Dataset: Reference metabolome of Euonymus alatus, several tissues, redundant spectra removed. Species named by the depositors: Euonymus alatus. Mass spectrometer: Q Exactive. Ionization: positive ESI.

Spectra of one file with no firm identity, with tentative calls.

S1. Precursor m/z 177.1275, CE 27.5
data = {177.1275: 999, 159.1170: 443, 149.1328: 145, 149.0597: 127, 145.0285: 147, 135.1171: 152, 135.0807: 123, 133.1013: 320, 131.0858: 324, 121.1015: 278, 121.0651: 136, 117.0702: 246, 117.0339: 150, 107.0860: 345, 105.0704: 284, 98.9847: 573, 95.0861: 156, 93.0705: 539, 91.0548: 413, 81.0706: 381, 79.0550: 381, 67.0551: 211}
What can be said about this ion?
Ion formula C12H17O+; adduct and structure open.
Assigned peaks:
- 67.0551 C5H7+ (loss of C7H10O)
- 79.0550 C6H7+ (loss of C6H10O)
- 81.0706 C6H9+ (loss of C6H8O)
- 91.0548 C7H7+ (loss of C5H10O)
- 93.0705 C7H9+ (loss of C5H8O)
- 95.0861 C7H11+ (loss of C5H6O)
- 105.0704 C8H9+ (loss of C4H8O)
- 107.0860 C8H11+ (loss of C4H6O)
- 117.0702 C9H9+ (loss of C3H8O)
- 121.0651 C8H9O+ (loss of C4H8)
- 121.1015 C9H13+ (loss of C3H4O)
- 131.0858 C10H11+ (loss of C2H6O)
- 133.1013 C10H13+ (loss of C2H4O)
- 135.0807 C9H11O+ (loss of C3H6)
- 135.1171 C10H15+ (loss of C2H2O)
- 149.1328 C11H17+ (loss of CO)
- 159.1170 C12H15+ (loss of H2O)
- 177.1275 C12H17O+ precursor

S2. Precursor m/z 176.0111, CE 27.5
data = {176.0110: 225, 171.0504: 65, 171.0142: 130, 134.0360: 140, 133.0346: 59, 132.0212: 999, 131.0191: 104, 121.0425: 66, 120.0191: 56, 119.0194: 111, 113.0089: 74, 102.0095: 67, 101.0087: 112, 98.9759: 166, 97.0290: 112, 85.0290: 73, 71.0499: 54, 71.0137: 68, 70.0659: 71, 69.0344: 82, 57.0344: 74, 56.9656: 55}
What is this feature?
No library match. No formula scored well. Mass differences fit CO2 to 132.0212. By mass alone: 97.0290 C5H5O2+, 85.0290 C4H5O2+, 71.0499 C4H7O+.

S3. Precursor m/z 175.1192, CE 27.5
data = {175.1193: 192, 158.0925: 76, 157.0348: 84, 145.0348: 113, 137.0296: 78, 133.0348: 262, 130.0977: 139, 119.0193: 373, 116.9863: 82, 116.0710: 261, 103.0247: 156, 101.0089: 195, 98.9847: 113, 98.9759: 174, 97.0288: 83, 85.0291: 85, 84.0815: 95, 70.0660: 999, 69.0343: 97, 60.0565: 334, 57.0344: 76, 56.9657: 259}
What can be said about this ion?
Likely Arginine, NC(N)=NCCCC(N)C(=O)O (C6H14N4O2, [M+H]+). Likely class: Carboxylic acids and derivatives.
Assigned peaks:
- 57.0344 C3H5O+ (loss of C3H10N4O)
- 69.0343 C4H5O+ (loss of C2H10N4O)
- 70.0660 C4H8N+ (loss of C2H7N3O2)
- 84.0815 C5H10N+ (loss of CH5N3O2)
- 85.0291 C4H5O2+ (loss of C2H10N4)
- 116.0710 C5H10NO2+ (loss of CH5N3)
- 130.0977 C5H12N3O+ (loss of CH3NO)
- 158.0925 C6H12N3O2+ (loss of NH3)
- 175.1193 C6H15N4O2+ precursor
Possible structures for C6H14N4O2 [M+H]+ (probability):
- Arginine, NC(N)=NCCCC(N)C(=O)O, p=0.82
- other, p=0.18
